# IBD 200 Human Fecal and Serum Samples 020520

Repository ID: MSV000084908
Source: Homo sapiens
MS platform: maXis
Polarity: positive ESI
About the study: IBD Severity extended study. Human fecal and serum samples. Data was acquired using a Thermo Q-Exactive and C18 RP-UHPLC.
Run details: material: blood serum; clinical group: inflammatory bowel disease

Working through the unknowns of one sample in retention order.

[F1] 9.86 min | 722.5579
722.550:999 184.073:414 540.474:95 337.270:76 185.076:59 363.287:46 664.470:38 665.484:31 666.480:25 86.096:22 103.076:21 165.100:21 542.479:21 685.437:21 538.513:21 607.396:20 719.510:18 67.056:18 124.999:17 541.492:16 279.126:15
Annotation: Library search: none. No formula scored well. Low-mass fragments fit 103.076 C5H11O2+, 86.096 C5H12N+.

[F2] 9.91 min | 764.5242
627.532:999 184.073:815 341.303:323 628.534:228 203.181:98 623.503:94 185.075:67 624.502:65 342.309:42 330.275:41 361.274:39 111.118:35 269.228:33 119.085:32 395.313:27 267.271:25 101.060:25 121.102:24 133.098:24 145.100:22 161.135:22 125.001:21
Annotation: The ion is C43H75NO8P+.

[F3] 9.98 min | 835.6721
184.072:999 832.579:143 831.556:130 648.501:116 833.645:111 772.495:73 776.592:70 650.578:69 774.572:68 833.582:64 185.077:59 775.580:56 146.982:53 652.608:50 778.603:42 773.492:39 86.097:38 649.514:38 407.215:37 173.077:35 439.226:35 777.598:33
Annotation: Ion formula probably C49H92N2O6P+.

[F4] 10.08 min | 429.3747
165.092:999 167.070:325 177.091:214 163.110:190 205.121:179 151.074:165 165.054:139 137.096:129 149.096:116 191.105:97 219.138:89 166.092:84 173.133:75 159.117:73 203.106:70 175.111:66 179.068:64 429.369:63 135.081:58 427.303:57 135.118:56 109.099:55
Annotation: The ion is C29H49O2+. Class: Prenol lipids. A better scan would help confirm this. Estimated probability 0.94.
Annotated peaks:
  m/z 135.081 C9H11O+
  m/z 135.118 C10H15+
  m/z 137.096 C9H13O+
  m/z 149.096 C10H13O+
  m/z 159.117 C12H15+
  m/z 165.092 C10H13O2+
  m/z 173.133 C13H17+
  m/z 175.111 C12H15O+
  m/z 177.091 C11H13O2+
  m/z 219.138 C14H19O2+
  m/z 429.369 C29H49O2+ precursor
Possible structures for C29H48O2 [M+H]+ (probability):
  0.30 C=C(C)CCCC(C)CCCC(C)CCCC1(C)CCc2c(C)c(O)c(C)c(C)c2O1
  0.03 C=C(C)C(CCC(C)CCCC(C)C)CCC1(C)CCc2c(C)c(O)c(C)c(C)c2O1
  0.67 other

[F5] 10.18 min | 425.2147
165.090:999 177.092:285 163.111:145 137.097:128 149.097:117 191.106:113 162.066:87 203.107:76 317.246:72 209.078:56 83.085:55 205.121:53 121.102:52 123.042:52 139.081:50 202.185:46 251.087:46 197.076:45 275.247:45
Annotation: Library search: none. No formula scored well. Low-mass fragments fit 149.097 C10H13O+, 137.097 C9H13O+, 83.085 C6H11+.

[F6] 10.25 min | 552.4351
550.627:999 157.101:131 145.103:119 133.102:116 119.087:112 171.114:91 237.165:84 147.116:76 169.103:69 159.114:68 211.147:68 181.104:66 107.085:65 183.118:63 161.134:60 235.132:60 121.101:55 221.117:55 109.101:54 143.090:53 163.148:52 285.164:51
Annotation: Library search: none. No formula scored well. Low-mass fragments fit 163.148 C12H19+, 121.101 C9H13+, 109.101 C8H13+.

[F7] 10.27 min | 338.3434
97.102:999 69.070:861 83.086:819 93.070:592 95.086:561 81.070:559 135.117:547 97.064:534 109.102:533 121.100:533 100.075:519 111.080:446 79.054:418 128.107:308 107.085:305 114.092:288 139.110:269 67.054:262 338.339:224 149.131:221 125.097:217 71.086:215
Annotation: Likely formula C22H43NO ([M+H]+, ion C22H44NO+). Estimated probability 0.92.
Annotated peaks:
  m/z 67.054 C5H7+
  m/z 69.070 C5H9+
  m/z 71.086 C5H11+
  m/z 79.054 C6H7+
  m/z 81.070 C6H9+
  m/z 83.086 C6H11+
  m/z 93.070 C7H9+
  m/z 95.086 C7H11+
  m/z 97.102 C7H13+
  m/z 100.075 C5H10NO+
  m/z 107.085 C8H11+
  m/z 109.102 C8H13+
  m/z 111.080 C7H11O+
  m/z 114.092 C6H12NO+
  m/z 125.097 C8H13O+
  m/z 128.107 C7H14NO+
  m/z 135.117 C10H15+
  m/z 338.339 C22H44NO+ precursor

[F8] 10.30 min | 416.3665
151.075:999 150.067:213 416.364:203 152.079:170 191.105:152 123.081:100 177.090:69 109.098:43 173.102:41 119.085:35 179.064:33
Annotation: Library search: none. Ranked ion formulas (unconfirmed): C26H46N3O+ (72% of fragment height). Low-mass fragments fit 123.081 C8H11O+.

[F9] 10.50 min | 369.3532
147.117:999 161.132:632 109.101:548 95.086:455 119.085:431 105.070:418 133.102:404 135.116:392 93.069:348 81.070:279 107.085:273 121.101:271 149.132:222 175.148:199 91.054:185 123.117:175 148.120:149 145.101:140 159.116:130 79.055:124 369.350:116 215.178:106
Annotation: Tentatively 5beta-cholestane-3alpha,7alpha-diol, CC(C)CCCC(C)C1CCC2C3C(O)CC4CC(O)CCC4(C)C3CCC12C or a related isomer (C27H48O2, [M+H-2H2O]+). Class: Steroids and steroid derivatives. Estimated probability 0.51.
Annotated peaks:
  m/z 79.055 C6H7+
  m/z 81.070 C6H9+
  m/z 91.054 C7H7+
  m/z 93.069 C7H9+
  m/z 95.086 C7H11+
  m/z 105.070 C8H9+
  m/z 107.085 C8H11+
  m/z 109.101 C8H13+
  m/z 119.085 C9H11+
  m/z 121.101 C9H13+
  m/z 123.117 C9H15+
  m/z 133.102 C10H13+
  m/z 135.116 C10H15+
  m/z 145.101 C11H13+
  m/z 147.117 C11H15+
  m/z 149.132 C11H17+
  m/z 159.116 C12H15+
  m/z 175.148 C13H19+ loss of C14H26
  m/z 369.350 C27H45+ precursor
Possible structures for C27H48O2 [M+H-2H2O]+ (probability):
  0.13 5-beta-cholestan-3-beta,6-beta-diol, CC(C)CCCC(C)C1CCC2C3CC(O)C4CC(O)CCC4(C)C3CCC12C
  0.06 CC(C)CCCC(C)C1CCC2C3CCC4CC(O)CC(O)C4(C)C3CCC12C
  0.05 5beta-cholestane-3alpha,7alpha-diol, CC(C)CCCC(C)C1CCC2C3C(O)CC4CC(O)CCC4(C)C3CCC12C
  0.05 5alpha-Hydroxycholesterol, CC(C)CCCC(C)C1CCC2C3CCC4(O)CC(O)CCC4(C)C3CCC12C
  0.71 other

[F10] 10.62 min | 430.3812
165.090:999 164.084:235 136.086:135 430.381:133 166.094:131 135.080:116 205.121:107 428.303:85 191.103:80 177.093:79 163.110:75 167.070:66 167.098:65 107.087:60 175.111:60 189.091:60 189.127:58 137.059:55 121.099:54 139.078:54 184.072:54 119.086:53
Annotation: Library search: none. Ranked ion formulas (unconfirmed): C27H48N3O+ (41% of fragment height). Low-mass fragments fit 119.086 C9H11+.

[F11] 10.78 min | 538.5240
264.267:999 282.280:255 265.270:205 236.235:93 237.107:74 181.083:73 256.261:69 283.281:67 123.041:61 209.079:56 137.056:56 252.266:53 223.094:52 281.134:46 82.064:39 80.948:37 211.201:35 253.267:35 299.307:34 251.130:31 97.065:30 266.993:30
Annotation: Ion formula probably C34H68NO3+. A better scan would help confirm this.

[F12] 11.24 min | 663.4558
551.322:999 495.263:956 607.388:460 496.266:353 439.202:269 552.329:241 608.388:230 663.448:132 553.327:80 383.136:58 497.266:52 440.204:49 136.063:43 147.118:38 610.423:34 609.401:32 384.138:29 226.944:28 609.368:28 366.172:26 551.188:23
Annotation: Ion formula probably C42H64O4P+. A better scan would help confirm this. Some main peaks are unassigned, so the spectrum may be mixed.

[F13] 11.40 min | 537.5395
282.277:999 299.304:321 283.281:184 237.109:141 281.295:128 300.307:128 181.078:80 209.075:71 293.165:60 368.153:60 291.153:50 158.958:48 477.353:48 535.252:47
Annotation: The ion is C34H69N2O2+. A better scan would help confirm this.

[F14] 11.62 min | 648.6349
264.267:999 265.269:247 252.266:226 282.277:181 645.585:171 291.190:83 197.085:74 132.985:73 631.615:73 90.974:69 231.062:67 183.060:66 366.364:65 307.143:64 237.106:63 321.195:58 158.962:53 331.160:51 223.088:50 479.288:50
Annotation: Ion formula probably C42H82NO3+. A better scan would help confirm this.

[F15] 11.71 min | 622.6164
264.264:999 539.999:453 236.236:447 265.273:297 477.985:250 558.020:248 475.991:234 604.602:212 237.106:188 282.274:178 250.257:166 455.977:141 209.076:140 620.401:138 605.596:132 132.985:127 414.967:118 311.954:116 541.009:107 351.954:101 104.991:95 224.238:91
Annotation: Ion formula probably C40H80NO3+.

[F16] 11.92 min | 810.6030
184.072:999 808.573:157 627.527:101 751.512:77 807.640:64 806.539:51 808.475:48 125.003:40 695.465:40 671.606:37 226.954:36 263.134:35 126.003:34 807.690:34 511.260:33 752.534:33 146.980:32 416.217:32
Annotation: The ion is C46H85NO8P+. A better scan would help confirm this.

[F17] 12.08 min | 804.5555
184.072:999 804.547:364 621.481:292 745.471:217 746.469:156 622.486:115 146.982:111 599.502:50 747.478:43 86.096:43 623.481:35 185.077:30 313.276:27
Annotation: Ion formula probably C46H79NO8P+. A better scan would help confirm this.

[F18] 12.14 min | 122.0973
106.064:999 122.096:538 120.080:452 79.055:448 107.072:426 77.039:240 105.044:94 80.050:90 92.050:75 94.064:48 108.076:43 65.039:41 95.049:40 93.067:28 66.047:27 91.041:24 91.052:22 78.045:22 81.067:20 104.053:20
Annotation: Likely formula C8H11N ([M+H]+, ion C8H12N+). A better scan would help confirm this. Estimated probability 0.81.
Annotated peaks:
  m/z 65.039 C5H5+ loss of C3H7N
  m/z 77.039 C6H5+ loss of C2H7N
  m/z 79.055 C6H7+ loss of C2H5N
  m/z 80.050 C5H6N+ loss of C3H6
  m/z 92.050 C6H6N+ loss of C2H6
  m/z 106.064 C7H8N+ loss of CH4
  m/z 122.096 C8H12N+ precursor
Possible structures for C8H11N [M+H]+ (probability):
  0.20 2,4,6-Trimethylpyridine, Cc1cc(C)nc(C)c1
  0.06 2,4-Dimethylaniline, Cc1ccc(N)c(C)c1
  0.03 N,N-Dimethylaniline, CN(C)c1ccccc1
  0.71 other

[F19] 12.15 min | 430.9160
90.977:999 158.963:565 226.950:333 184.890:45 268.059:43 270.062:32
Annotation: Likely salt cluster ion: C6H6O12Na7+. Estimated probability 0.84.

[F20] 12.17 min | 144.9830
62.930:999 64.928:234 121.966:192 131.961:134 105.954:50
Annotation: Reads as inorganic or metal-containing ion. Estimated probability 0.80.

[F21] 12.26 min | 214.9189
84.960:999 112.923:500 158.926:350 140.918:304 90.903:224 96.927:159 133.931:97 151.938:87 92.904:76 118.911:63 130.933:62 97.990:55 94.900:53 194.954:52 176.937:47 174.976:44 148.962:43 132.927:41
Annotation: Reads as inorganic or metal-containing ion. Estimated probability 0.80.
